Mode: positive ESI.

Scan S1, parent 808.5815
tall (over 20%): 86.097 [C5H12N+],146.982 [C2H5NaO4P+],184.073
medium (5 to 20%): 81.070 [C6H9+],95.086 [C7H11+],603.534,625.516
short (up to 5%): 57.071 [C4H9+],67.055,71.086 [C5H11+],83.086,85.102,97.102,109.102 [C8H13+],123.117,465.238,604.537,626.520
Identity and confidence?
Ion C44H84NNaO8P+, likely [M+Na]+ of C44H84NO8P; structure open. Class: Glycerophospholipids. Observed at 885 s.

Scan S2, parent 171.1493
tall (over 20%): 72.045 [C3H6NO+ (C6H13N lost)],89.072 [C3H9N2O+ (C6H10 lost)],148.978,171.150 [precursor]
medium (5 to 20%): 83.086 [C6H11+ (C3H8N2O lost)],125.962,130.062
short (up to 5%): 69.071 [C5H9+ (C4H10N2O lost)],96.123,119.852,161.067
Identity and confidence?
Ion C9H19N2O+, likely [M+H]+ of C9H18N2O; structure open. A better scan would help confirm this. Observed at 913 s.
Ranked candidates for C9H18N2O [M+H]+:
3-Cyclohexyl-1,1-dimethylurea, CN(C)C(=O)NC1CCCCC1, p=26%
none of these, p=74%

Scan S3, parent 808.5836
tall (over 20%): 86.097 [C5H12N+],146.982 [C2H5NaO4P+],184.074
medium (5 to 20%): 81.071 [C6H9+],95.086 [C7H11+],603.536,625.518
short (up to 5%): 57.071,67.055 [C5H7+],71.074,71.086 [C5H11+],85.102,109.102 [C8H13+],123.117,164.993,465.238,604.541,626.521
Annotation?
Ion C44H84NNaO8P+, likely [M+Na]+ of C44H84NO8P; structure open. Class: Glycerophospholipids. Observed at 906 s.

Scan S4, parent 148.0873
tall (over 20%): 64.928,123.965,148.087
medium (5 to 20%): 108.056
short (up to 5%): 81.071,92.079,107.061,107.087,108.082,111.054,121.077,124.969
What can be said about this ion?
Ion formula C8H10N3+; adduct and structure open. This ion alone may not settle the call. Some main peaks are unassigned, so the spectrum may be mixed. Observed at 875 s.

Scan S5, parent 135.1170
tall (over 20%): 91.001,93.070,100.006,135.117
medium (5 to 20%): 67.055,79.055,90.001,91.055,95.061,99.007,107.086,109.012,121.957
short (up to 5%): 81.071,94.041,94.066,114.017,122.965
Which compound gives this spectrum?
Best ion formula, uncertain: C10H15+. Some main peaks are unassigned, so the spectrum may be mixed. Observed at 902 s.

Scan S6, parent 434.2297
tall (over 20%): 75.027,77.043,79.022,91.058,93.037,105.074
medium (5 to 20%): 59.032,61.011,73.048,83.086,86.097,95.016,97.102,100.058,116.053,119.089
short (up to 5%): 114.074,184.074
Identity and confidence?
Low-mass fragments fit 97.102 C7H13+, 86.097 C5H12N+, 83.086 C6H11+. Observed at 875 s.

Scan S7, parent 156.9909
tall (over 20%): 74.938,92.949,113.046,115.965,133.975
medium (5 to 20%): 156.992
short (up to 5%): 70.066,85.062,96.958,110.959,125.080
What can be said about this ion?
Reads as inorganic or metal-containing ion. Observed at 915 s.

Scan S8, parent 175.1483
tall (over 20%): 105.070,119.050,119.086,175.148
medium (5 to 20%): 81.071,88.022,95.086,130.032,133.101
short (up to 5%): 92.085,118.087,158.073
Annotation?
Best ion formula, uncertain: C13H19+. Observed at 911 s.

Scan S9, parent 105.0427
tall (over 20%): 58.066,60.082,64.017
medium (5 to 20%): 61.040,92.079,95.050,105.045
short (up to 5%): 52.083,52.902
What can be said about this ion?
No annotation. Observed at 879 s.

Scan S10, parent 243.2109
tall (over 20%): 109.102 [C8H13+ (C10H14 lost)],133.102 [C10H13+ (C8H14 lost)],135.117 [C10H15+ (C8H12 lost)],147.117 [C11H15+ (C7H12 lost)],161.133 [C12H17+ (C6H10 lost)],243.211 [precursor]
medium (5 to 20%): 81.071 [C6H9+ (C12H18 lost)],92.085,92.997,93.973,95.086 [C7H11+ (C11H16 lost)],121.102 [C9H13+ (C9H14 lost)],122.140,173.133 [C13H17+ (C5H10 lost)],178.960,187.149 [C14H19+ (C4H8 lost)]
What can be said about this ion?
Best ion formula, uncertain: C18H27+. This spectrum alone may not be enough to confirm it. Observed at 912 s.

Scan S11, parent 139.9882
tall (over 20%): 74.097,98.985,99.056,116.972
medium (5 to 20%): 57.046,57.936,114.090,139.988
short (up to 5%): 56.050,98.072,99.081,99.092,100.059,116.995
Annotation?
No annotation. Observed at 913 s.

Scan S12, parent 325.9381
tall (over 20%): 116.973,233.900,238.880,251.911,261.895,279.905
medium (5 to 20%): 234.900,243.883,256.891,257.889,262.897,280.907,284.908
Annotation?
Reads as inorganic or metal-containing ion. Observed at 886 s.

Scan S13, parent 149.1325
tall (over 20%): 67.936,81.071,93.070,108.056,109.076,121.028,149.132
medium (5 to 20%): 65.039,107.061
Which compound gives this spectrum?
Best ion formula, uncertain: C11H17+. This spectrum alone may not be enough to confirm it. Observed at 882 s.

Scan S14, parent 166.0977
tall (over 20%): 124.087 [C6H10N3+ (C2H2O lost)],166.097 [precursor]
medium (5 to 20%): 83.061 [C4H7N2+ (C4H5NO lost)],84.960,107.061 [C6H7N2+ (C2H5NO lost)],125.071 [C6H9N2O+ (C2H3N lost)],125.082,125.091,142.967,148.087 [C8H10N3+ (H2O lost)]
short (up to 5%): 102.949
Annotation?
Ion C8H12N3O+, likely [M+H]+ of C8H11N3O; structure open. Observed at 877 s.
Ranked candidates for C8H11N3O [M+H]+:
N-(2,5-dimethylpyrimidin-4-yl)acetamide, CC(=O)Nc1nc(C)ncc1C (in silico), p=9%
CC(=O)Nc1cnc(C)nc1C (in silico), p=4%
CC(=O)Nc1nc(C)cnc1C (in silico), p=4%
none of these, p=83%

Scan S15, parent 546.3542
tall (over 20%): 104.108 [C5H14NO+],146.982 [C2H5NaO4P+],487.281 [C23H45NaO7P+ (C3H9N lost)]
medium (5 to 20%): 86.097 [C5H12N+],341.306 [C21H41O3+],488.284
short (up to 5%): 105.111,443.254
Identity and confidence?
Ion C26H54NNaO7P+, likely [M+Na]+ of C26H54NO7P; structure open. Class: Glycerophospholipids. Observed at 890 s.

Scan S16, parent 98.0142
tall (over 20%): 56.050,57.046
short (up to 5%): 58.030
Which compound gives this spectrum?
Not annotated. Observed at 901 s.

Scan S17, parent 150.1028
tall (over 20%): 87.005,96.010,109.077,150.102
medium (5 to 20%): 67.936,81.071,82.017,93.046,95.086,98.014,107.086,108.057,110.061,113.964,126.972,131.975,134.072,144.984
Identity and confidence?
Best ion formula, uncertain: C8H12N3+. This spectrum alone may not be enough to confirm it. Observed at 886 s.

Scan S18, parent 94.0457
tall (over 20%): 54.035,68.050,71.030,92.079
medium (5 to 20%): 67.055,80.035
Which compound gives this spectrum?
Unknown. Observed at 879 s.

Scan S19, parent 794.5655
tall (over 20%): 86.097 [C5H12N+],146.982,184.073 [C5H15NO4P+]
medium (5 to 20%): 57.071 [C4H9+],71.086 [C5H11+],81.070 [C6H9+],589.520 [C38H69O4+],611.499
short (up to 5%): 67.055,69.071,83.086 [C6H11+],95.086 [C7H11+],109.102,125.000 [C2H6O4P+],185.077
Annotation?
Best ion formula, uncertain: C45H81NO8P+. Observed at 881 s.

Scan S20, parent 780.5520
tall (over 20%): 86.097 [C5H12N+],146.982,184.074 [C5H15NO4P+]
medium (5 to 20%): 57.071 [C4H9+],81.071 [C6H9+],95.086 [C7H11+],575.504 [C37H67O4+],597.487
short (up to 5%): 67.055,71.074,85.102,97.102,123.117,125.000,164.993,465.238,576.507,598.483
What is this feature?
Best ion formula, uncertain: C44H79NO8P+. Class: Glycerophospholipids. Observed at 905 s.

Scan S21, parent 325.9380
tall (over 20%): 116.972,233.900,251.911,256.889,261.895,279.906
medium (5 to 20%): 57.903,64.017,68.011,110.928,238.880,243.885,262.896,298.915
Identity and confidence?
Reads as inorganic or metal-containing ion. Observed at 910 s.

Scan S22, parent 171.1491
tall (over 20%): 72.045 [C3H6NO+ (C6H13N lost)],89.071 [C3H9N2O+ (C6H10 lost)],171.149 [precursor]
medium (5 to 20%): 57.071 [C4H9+ (C5H10N2O lost)],83.086 [C6H11+ (C3H8N2O lost)],130.061,148.977
short (up to 5%): 55.055 [C4H7+ (C5H12N2O lost)],73.029,84.045 [C4H6NO+ (C5H13N lost)],112.076 [C6H10NO+ (C3H9N lost)],116.014,130.051
Identity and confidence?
Ion C9H19N2O+, likely [M+H]+ of C9H18N2O; structure open. Observed at 881 s.
Ranked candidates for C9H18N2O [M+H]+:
3-Cyclohexyl-1,1-dimethylurea, CN(C)C(=O)NC1CCCCC1, p=27%
none of these, p=73%

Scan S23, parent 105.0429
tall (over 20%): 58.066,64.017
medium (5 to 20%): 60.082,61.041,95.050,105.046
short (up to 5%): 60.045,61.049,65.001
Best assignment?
Unknown. Observed at 902 s.

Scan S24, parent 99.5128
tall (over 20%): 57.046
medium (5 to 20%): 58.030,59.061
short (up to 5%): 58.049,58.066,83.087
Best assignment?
Not annotated. Observed at 908 s.

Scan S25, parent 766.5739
tall (over 20%): 57.034 [C3H5O+],57.071 [C4H9+],71.086 [C5H11+],85.102 [C6H13+],86.097 [C5H12N+],146.982,184.074 [C5H15NO4P+]
medium (5 to 20%): 81.071 [C6H9+],95.086 [C7H11+],561.525 [C37H69O3+],583.506,707.494
short (up to 5%): 67.055,69.071,99.118 [C7H15+],125.000,227.116,584.517
What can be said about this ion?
Best ion formula, uncertain: C44H81NO7P+. Class: Glycerophospholipids. Observed at 913 s.

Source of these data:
Sample origin: Equus caballus
Study design: Plasma from Arabian horses with equine metabolic syndrome (obesity, hyperinsulinemia) and matched controls was profiled by untargeted LC-MS to find metabolic markers. Groups are control, EMS and EMS treated.
Material: blood plasma
Method: dd-MS2 acquisition
Health: equine metabolic syndrome (EMS treated group)
Data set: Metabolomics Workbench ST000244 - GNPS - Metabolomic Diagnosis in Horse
